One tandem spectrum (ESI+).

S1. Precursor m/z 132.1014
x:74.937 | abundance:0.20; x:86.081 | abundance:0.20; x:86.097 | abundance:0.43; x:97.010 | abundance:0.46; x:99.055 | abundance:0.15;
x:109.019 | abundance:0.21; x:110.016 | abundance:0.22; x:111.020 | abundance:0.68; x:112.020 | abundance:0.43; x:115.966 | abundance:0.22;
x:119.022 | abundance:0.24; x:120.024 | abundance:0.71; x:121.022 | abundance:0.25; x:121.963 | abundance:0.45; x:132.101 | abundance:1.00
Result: C6H14NO2+; most likely C6H13NO2 as [M+H]+. No structure assigned. Much of the strong signal is not assigned to this ion. Retention 12.3 min.

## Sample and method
Source: Mus musculus
Acquired on: Bruker impact HD (Q-TOF)
Preparation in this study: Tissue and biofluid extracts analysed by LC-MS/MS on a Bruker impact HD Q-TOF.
Time: embryonic day 17.5
Treatment: saline (vehicle control)
Title: Maternal and fetal metabolites during MIA (mouse) E17.5
